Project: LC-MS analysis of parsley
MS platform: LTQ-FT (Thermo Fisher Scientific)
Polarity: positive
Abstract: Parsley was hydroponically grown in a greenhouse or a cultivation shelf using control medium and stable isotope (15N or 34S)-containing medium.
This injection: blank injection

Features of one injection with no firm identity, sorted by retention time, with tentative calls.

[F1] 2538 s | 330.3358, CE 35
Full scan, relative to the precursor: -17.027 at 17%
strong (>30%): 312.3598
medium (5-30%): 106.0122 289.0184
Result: Ion formula probably C20H44NO2+. Much of the strong signal is not assigned to this ion.

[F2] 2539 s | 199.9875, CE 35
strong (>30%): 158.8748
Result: Reads as inorganic or metal-containing ion. (p = 0.65)

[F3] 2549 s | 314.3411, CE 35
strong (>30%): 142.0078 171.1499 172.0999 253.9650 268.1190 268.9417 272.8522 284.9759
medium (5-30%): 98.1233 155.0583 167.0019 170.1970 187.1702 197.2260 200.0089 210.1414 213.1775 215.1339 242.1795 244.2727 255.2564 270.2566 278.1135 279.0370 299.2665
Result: Ion formula probably C20H44NO+. This scan alone may not settle the call. Much of the strong signal is not assigned to this ion. The spectrum may be mixed.

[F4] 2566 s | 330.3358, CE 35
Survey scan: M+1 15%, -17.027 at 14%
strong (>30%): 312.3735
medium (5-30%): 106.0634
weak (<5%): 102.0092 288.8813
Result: Ion formula probably C20H44NO2+. Much of the strong signal is not assigned to this ion.

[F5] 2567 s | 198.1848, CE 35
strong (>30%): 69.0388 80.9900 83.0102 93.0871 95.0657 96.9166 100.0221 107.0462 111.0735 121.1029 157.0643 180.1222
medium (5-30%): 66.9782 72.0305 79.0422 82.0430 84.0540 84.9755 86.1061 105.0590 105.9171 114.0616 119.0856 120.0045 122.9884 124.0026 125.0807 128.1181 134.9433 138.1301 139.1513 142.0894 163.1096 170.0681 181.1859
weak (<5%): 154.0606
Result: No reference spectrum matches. No confident formula. Small ions: 128.1181 C6H14N3+.

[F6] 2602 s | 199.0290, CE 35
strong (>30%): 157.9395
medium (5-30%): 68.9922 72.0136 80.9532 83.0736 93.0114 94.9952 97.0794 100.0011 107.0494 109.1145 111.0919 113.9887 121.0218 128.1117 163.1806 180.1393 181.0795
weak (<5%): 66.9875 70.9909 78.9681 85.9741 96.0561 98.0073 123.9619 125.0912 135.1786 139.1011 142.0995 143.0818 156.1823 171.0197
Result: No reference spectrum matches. No confident formula. Small ions: 107.0494 C7H7O+.

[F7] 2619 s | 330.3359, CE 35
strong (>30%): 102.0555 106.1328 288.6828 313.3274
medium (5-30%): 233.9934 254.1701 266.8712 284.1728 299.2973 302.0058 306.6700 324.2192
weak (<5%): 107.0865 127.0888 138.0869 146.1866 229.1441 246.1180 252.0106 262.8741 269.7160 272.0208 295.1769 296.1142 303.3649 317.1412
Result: Ion formula probably C20H44NO2+. Much of the strong signal is not assigned to this ion.

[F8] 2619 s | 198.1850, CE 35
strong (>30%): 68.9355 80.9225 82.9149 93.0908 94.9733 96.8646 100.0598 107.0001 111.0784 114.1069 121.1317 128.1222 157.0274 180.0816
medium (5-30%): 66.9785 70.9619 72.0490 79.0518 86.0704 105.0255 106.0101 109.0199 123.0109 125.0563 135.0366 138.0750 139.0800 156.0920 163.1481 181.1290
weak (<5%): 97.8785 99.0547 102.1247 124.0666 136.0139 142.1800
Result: Ion formula probably C12H24NO+. Much of the strong signal is not assigned to this ion.

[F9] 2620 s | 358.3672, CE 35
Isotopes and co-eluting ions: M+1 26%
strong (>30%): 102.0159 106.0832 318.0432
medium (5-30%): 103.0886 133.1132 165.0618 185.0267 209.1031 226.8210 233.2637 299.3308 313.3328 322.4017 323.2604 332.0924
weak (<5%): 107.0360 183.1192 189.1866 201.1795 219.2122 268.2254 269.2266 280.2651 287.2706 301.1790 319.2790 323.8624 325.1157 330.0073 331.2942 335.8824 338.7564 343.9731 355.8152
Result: Ion formula probably C22H48NO2+. Much of the strong signal is not assigned to this ion.

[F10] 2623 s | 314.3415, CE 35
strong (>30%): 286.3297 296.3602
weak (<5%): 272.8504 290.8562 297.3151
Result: Ion formula probably C20H44NO+. Much of the strong signal is not assigned to this ion.

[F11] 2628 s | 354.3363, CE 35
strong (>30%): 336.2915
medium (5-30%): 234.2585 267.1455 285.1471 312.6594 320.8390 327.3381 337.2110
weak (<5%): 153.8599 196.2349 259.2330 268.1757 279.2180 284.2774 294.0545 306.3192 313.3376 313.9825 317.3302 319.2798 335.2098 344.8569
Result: Ion formula probably C22H44NO2+. This scan alone may not settle the call. Much of the strong signal is not assigned to this ion.

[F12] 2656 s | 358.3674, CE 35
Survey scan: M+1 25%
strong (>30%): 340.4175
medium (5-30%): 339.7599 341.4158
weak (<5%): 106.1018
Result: Ion formula probably C22H48NO2+. Much of the strong signal is not assigned to this ion.

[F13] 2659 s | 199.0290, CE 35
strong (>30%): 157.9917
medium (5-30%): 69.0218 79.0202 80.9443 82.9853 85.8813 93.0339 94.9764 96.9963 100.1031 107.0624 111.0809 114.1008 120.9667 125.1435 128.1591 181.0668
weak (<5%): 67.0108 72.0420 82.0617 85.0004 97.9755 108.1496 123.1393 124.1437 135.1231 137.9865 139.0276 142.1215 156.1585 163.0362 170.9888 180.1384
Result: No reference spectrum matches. No confident formula. Small ions: 93.0339 C6H5O+.

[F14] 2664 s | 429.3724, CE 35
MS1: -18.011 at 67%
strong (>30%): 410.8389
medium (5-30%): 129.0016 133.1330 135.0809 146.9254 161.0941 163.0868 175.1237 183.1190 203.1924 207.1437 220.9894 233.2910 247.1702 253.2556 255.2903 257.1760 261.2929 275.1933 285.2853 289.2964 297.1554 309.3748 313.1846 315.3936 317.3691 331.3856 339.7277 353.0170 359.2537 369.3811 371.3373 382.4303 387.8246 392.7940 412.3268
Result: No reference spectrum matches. No confident formula. Small ions: 135.0809 C9H11O+, 133.1330 C6H17N2O+.

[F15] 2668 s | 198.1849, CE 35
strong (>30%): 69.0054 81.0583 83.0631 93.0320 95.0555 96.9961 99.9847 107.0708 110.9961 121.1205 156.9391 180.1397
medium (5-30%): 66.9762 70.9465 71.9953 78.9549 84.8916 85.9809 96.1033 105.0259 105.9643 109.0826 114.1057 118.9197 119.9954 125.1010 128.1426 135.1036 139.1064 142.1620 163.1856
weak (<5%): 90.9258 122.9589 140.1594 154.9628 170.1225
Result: Ion formula probably C12H24NO+. Much of the strong signal is not assigned to this ion. The spectrum may be mixed.

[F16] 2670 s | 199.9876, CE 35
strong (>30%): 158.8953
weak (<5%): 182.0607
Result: Reads as inorganic or metal-containing ion. (p = 0.65)
